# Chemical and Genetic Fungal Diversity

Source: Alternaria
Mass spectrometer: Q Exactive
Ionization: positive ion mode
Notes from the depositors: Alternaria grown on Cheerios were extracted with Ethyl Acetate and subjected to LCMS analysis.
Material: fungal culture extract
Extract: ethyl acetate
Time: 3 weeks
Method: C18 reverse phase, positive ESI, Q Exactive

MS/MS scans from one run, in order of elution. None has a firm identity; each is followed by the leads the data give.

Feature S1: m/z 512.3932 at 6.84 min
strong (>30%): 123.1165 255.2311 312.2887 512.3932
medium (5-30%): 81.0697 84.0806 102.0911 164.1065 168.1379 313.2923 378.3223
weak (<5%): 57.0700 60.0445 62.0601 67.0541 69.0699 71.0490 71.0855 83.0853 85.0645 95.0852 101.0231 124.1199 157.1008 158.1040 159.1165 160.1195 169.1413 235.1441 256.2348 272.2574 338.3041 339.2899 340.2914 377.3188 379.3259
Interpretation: C29H54NO6+; most likely C29H53NO6 as [M+H]+. No structure assigned. (p = 0.74).
Peak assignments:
81.0697 = C6H9+
84.0806 = C5H10N+
95.0852 = C7H11+
102.0911 = C5H12NO+
123.1165 = C9H15+
164.1065 = C10H14NO+
168.1379 = C10H18NO+
255.2311 = C16H31O2+
312.2887 = C19H38NO2+
338.3041 = C21H40NO2+
512.3932 = C29H54NO6+ (precursor)
Ranked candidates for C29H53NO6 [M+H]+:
CCCCCCCCCCCCCC(=O)OCCN1C(C)(C)CC(OC(=O)CCC(=O)O)CC1(C)C (in silico) 0.17
something else 0.83

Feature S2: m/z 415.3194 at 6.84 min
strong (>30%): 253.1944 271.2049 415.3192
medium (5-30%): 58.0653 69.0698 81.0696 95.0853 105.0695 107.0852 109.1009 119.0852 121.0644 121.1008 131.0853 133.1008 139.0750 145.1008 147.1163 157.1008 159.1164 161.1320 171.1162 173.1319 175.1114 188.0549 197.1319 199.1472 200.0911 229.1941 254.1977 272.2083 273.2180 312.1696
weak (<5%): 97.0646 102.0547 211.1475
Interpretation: [M+H]+ of C27H42O3; probably diosgenin, CC1CCC2(OC1)OC1CC3C4CC=C5CC(O)CCC5(C)C4CCC3(C)C1C2C or a near isomer. (p = 0.76).
Peak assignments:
69.0698 = C5H9+
81.0696 = C6H9+
95.0853 = C7H11+
97.0646 = C6H9O+
105.0695 = C8H9+
107.0852 = C8H11+
109.1009 = C8H13+
119.0852 = C9H11+
121.0644 = C8H9O+
121.1008 = C9H13+
131.0853 = C10H11+
133.1008 = C10H13+
139.0750 = C8H11O2+
145.1008 = C11H13+
147.1163 = C11H15+
157.1008 = C12H13+
159.1164 = C12H15+
161.1320 = C12H17+
171.1162 = C13H15+
173.1319 = C13H17+
175.1114 = C12H15O+
197.1319 = C15H17+
199.1472 = C15H19+
211.1475 = C16H19+
229.1941 = C17H25+
253.1944 = C19H25+
271.2049 = C19H27O+
415.3192 = C27H43O3+ (precursor)
Ranked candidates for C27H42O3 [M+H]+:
diosgenin, CC1CCC2(OC1)OC1CC3C4CC=C5CC(O)CCC5(C)C4CCC3(C)C1C2C 0.22
CC1CCC2(OC1)OC1CC3C4CC(O)C5CC=CCC5(C)C4CCC3(C)C1C2C 0.07
Pseudodiosgenin, CC1=C(CCC(C)CO)OC2CC3C4CC=C5CC(O)CCC5(C)C4CCC3(C)C12 0.04
something else 0.67

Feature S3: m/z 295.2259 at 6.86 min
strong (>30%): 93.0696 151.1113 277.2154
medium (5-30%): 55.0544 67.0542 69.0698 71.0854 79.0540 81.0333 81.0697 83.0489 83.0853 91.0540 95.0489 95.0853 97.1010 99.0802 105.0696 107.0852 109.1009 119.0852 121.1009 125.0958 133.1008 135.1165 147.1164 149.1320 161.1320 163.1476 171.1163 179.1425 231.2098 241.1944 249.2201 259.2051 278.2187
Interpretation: A weak lead: FA 18:3;O, C18H30O3, [M+H]+. (p = 0.56).
Peak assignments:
55.0544 = C4H7+
67.0542 = C5H7+
69.0698 = C5H9+
71.0854 = C5H11+
79.0540 = C6H7+
81.0333 = C5H5O+
81.0697 = C6H9+
83.0489 = C5H7O+
83.0853 = C6H11+
91.0540 = C7H7+
93.0696 = C7H9+
95.0489 = C6H7O+
95.0853 = C7H11+
97.1010 = C7H13+
99.0802 = C6H11O+
105.0696 = C8H9+
107.0852 = C8H11+
109.1009 = C8H13+
119.0852 = C9H11+
121.1009 = C9H13+
125.0958 = C8H13O+
133.1008 = C10H13+
135.1165 = C10H15+
147.1164 = C11H15+
149.1320 = C11H17+
151.1113 = C10H15O+
161.1320 = C12H17+
163.1476 = C12H19+
179.1425 = C12H19O+
231.2098 = C17H27+ loss of CH2O2 + H2O
241.1944 = C18H25+ loss of 3 H2O
249.2201 = C17H29O+ loss of CH2O2
259.2051 = C18H27O+ loss of 2 H2O
277.2154 = C18H29O2+ loss of H2O

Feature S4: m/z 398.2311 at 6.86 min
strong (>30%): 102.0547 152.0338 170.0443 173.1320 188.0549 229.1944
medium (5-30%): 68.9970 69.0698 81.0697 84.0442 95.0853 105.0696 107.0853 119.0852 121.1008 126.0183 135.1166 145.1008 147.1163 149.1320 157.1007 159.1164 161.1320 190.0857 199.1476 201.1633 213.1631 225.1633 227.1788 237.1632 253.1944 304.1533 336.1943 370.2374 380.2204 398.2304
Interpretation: C24H32NO4+; most likely C24H31NO4 as [M+H]+. No structure assigned. Likely class: Pyrrolines. (p = 0.92).
Peak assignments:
68.9970 = C3HO2+
69.0698 = C5H9+
81.0697 = C6H9+
84.0442 = C4H6NO+
95.0853 = C7H11+
102.0547 = C4H8NO2+
105.0696 = C8H9+
107.0853 = C8H11+
119.0852 = C9H11+
121.1008 = C9H13+
126.0183 = C5H4NO3+
135.1166 = C10H15+
145.1008 = C11H13+
147.1163 = C11H15+
149.1320 = C11H17+
152.0338 = C7H6NO3+
157.1007 = C12H13+
159.1164 = C12H15+
161.1320 = C12H17+
170.0443 = C7H8NO4+
173.1320 = C13H17+
190.0857 = C11H12NO2+
199.1476 = C15H19+
201.1633 = C15H21+
213.1631 = C16H21+
225.1633 = C17H21+
227.1788 = C17H23+
229.1944 = C17H25+
237.1632 = C18H21+
253.1944 = C19H25+
304.1533 = C17H22NO4+ loss of C7H10
336.1943 = C22H26NO2+ loss of C2H6O2
370.2374 = C23H32NO3+ loss of CO
380.2204 = C24H30NO3+ loss of H2O
398.2304 = C24H32NO4+ (precursor)
Ranked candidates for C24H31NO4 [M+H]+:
Altercrasin E, CC=CC1C=C2C=CC3CC(C)CCC3C2(C)C(=O)C12C(=O)NC(C(C)O)C2=O 0.15
CC=CC=CC1C=CC2CC(C)C=CC2C1(C)C(O)=C1C(=O)NC(C(C)O)C1=O (in silico) 0.10
something else 0.75

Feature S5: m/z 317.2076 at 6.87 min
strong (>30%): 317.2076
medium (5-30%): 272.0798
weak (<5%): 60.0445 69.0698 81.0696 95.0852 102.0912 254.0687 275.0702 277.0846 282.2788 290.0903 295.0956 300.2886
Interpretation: Best ion formula, uncertain: C18H30NaO3+. This scan alone may not settle the call.

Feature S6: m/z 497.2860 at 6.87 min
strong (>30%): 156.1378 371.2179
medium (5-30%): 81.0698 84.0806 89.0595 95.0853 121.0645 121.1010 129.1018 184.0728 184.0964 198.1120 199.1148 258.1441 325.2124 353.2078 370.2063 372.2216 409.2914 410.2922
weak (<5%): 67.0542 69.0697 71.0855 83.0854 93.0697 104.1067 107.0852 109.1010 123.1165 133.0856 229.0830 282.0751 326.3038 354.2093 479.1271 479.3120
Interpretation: Low-mass fragments fit 156.1378 C9H18NO+, 129.1018 C6H13N2O+, 121.1010 C9H13+, 121.0645 C8H9O+, 95.0853 C7H11+, 89.0595 C4H9O2+, 84.0806 C5H10N+, 81.0698 C6H9+.

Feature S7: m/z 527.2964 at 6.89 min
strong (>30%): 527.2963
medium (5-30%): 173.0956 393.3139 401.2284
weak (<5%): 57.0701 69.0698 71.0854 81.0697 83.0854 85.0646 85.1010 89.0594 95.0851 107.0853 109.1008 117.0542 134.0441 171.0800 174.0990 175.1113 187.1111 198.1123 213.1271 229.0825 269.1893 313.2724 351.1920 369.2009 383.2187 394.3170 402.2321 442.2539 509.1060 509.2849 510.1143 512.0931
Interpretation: Best ion formula, uncertain: C29H44NaO7+. Another ion of the same compound would help confirm this. (p = 0.61).
Peak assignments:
57.0701 = C4H9+
69.0698 = C5H9+
71.0854 = C5H11+
83.0854 = C6H11+
85.0646 = C5H9O+
173.0956 = C12H13O+
175.1113 = C12H15O+
229.0825 = C12H14NaO3+
269.1893 = C19H25O+
313.2724 = C19H37O3+
351.1920 = C21H28NaO3+
383.2187 = C22H32NaO4+
401.2284 = C22H34NaO5+
527.2963 = C29H44NaO7+ (precursor)

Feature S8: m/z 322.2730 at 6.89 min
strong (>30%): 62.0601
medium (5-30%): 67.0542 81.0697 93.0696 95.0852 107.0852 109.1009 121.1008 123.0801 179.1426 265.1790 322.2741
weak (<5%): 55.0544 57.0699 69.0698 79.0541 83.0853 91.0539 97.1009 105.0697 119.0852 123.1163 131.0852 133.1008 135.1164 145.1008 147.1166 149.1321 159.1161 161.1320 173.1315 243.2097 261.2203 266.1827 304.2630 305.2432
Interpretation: A weak lead: NAE 18:3, C20H35NO2, [M+H]+. (p = 0.97).
Peak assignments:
62.0601 = C2H8NO+
67.0542 = C5H7+
69.0698 = C5H9+
79.0541 = C6H7+
81.0697 = C6H9+
93.0696 = C7H9+
95.0852 = C7H11+
107.0852 = C8H11+
109.1009 = C8H13+
121.1008 = C9H13+
123.0801 = C8H11O+
135.1164 = C10H15+
179.1426 = C12H19O+
261.2203 = C18H29O+ loss of C2H7NO
322.2741 = C20H36NO2+ (precursor)

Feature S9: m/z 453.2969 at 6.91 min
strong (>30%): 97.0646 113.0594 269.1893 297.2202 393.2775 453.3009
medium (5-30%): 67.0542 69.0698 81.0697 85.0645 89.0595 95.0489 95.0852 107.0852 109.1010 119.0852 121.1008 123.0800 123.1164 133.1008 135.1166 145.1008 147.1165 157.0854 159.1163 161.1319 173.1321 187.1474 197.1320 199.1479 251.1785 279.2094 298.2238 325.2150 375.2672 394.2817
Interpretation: Best ion formula, uncertain: C29H41O4+. This scan alone may not settle the call. (p = 0.53).
Peak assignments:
67.0542 = C5H7+
69.0698 = C5H9+
81.0697 = C6H9+
85.0645 = C5H9O+
95.0489 = C6H7O+
95.0852 = C7H11+
97.0646 = C6H9O+
107.0852 = C8H11+
109.1010 = C8H13+
113.0594 = C6H9O2+
119.0852 = C9H11+
121.1008 = C9H13+
123.0800 = C8H11O+
123.1164 = C9H15+
133.1008 = C10H13+
135.1166 = C10H15+
145.1008 = C11H13+
147.1165 = C11H15+
157.0854 = C8H13O3+
159.1163 = C12H15+
161.1319 = C12H17+
173.1321 = C13H17+
187.1474 = C14H19+
197.1320 = C15H17+
199.1479 = C15H19+
251.1785 = C19H23+
269.1893 = C19H25O+
279.2094 = C21H27+
297.2202 = C21H29O+
325.2150 = C22H29O2+
375.2672 = C27H35O+ loss of C2H6O3
393.2775 = C27H37O2+ loss of C2H4O2
453.3009 = C29H41O4+ (precursor)

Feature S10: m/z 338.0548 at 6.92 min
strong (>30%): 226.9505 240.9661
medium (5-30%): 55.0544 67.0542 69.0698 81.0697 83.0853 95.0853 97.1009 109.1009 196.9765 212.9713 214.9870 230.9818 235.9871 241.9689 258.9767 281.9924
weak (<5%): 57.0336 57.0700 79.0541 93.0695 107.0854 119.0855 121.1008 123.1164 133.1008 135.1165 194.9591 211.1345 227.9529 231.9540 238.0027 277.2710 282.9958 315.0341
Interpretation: Reads as inorganic or metal-containing ion. (p = 0.80)

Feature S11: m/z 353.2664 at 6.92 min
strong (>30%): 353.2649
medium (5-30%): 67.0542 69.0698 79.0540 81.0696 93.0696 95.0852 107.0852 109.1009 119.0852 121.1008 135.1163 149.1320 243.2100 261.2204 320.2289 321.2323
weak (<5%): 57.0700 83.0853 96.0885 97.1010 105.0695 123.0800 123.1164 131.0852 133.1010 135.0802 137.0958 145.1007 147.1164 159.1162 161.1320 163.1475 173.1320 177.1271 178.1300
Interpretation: Low-mass fragments fit 163.1475 C12H19+, 161.1320 C12H17+, 149.1320 C11H17+, 147.1164 C11H15+, 145.1007 C11H13+, 137.0958 C9H13O+, 135.1163 C10H15+, 135.0802 C9H11O+, 133.1010 C10H13+, 131.0852 C10H11+, 123.1164 C9H15+, 123.0800 C8H11O+, 121.1008 C9H13+, 119.0852 C9H11+, 109.1009 C8H13+, 107.0852 C8H11+, 105.0695 C8H9+, 97.1010 C7H13+, 95.0852 C7H11+, 93.0696 C7H9+, 83.0853 C6H11+, 81.0696 C6H9+, 79.0540 C6H7+, 69.0698 C5H9+, 67.0542 C5H7+, 57.0700 C4H9+.

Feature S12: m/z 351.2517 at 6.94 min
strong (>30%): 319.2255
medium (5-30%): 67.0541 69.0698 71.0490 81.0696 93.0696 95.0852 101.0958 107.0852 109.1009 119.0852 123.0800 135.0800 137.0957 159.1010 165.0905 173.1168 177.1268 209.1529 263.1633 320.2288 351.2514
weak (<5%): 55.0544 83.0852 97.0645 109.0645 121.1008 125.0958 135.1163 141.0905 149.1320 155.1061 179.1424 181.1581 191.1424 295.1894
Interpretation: C21H35O4+; most likely C21H34O4 as [M+H]+. No structure assigned. (p = 0.81).
Peak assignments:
67.0541 = C5H7+
69.0698 = C5H9+
71.0490 = C4H7O+
81.0696 = C6H9+
93.0696 = C7H9+
95.0852 = C7H11+
101.0958 = C6H13O+
107.0852 = C8H11+
109.0645 = C7H9O+
109.1009 = C8H13+
119.0852 = C9H11+
121.1008 = C9H13+
123.0800 = C8H11O+
135.0800 = C9H11O+
137.0957 = C9H13O+
149.1320 = C11H17+
155.1061 = C9H15O2+
159.1010 = C8H15O3+
165.0905 = C10H13O2+
173.1168 = C9H17O3+
177.1268 = C12H17O+
179.1424 = C12H19O+
181.1581 = C12H21O+
191.1424 = C13H19O+
209.1529 = C13H21O2+
263.1633 = C16H23O3+ loss of C5H12O
319.2255 = C20H31O3+ loss of CH4O
351.2514 = C21H35O4+ (precursor)

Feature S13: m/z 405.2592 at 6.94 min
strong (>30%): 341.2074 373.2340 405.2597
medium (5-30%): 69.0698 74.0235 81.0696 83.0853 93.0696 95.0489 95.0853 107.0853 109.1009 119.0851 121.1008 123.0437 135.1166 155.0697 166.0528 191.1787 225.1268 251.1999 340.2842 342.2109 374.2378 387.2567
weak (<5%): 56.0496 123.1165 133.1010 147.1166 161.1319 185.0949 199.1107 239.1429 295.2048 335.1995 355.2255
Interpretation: C22H38NaO5+; most likely C22H38O5 as [M+Na]+. No structure assigned. (p = 0.77).
Peak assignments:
69.0698 = C5H9+
81.0696 = C6H9+
83.0853 = C6H11+
93.0696 = C7H9+
95.0489 = C6H7O+
95.0853 = C7H11+
107.0853 = C8H11+
109.1009 = C8H13+
119.0851 = C9H11+
121.1008 = C9H13+
123.0437 = C7H7O2+
123.1165 = C9H15+
133.1010 = C10H13+
135.1166 = C10H15+
147.1166 = C11H15+
155.0697 = C8H11O3+
161.1319 = C12H17+
191.1787 = C14H23+
251.1999 = C16H27O2+
373.2340 = C21H34NaO4+ loss of CH4O
405.2597 = C22H38NaO5+ (precursor)
Ranked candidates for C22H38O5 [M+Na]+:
CCCCCC(C=CC1C(OC)CC(=O)C1CCCCCCC(=O)O)OC 0.12
something else 0.88

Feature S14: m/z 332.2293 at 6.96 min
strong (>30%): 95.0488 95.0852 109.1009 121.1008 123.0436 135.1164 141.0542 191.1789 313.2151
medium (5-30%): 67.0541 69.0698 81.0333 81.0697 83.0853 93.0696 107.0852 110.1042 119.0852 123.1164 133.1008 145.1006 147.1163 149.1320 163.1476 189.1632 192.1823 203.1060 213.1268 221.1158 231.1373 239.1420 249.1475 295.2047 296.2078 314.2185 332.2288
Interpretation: Low-mass fragments fit 163.1476 C12H19+, 149.1320 C11H17+, 147.1163 C11H15+, 135.1164 C10H15+, 133.1008 C10H13+, 123.1164 C9H15+, 123.0436 C7H7O2+, 121.1008 C9H13+, 119.0852 C9H11+, 109.1009 C8H13+, 107.0852 C8H11+, 95.0852 C7H11+, 95.0488 C6H7O+, 93.0696 C7H9+, 83.0853 C6H11+, 81.0697 C6H9+, 81.0333 C5H5O+, 69.0698 C5H9+, 67.0541 C5H7+.

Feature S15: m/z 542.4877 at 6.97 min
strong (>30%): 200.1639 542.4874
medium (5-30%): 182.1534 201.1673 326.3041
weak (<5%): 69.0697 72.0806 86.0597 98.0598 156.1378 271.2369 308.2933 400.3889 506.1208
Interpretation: Best ion formula, uncertain: C31H64N3O4+. (p = 0.58).
Peak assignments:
182.1534 = C11H20NO+
200.1639 = C11H22NO2+
326.3041 = C20H40NO2+
542.4874 = C31H64N3O4+ (precursor)

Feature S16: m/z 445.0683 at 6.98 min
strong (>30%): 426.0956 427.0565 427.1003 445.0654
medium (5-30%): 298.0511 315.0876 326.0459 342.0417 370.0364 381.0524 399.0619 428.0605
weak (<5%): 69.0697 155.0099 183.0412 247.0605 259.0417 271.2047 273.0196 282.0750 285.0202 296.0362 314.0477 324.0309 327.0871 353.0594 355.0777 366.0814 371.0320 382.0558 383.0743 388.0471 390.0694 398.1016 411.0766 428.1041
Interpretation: Mass differences fit CH2O2 + H2O to 381.0524, C2H5NO2 to 370.0364.
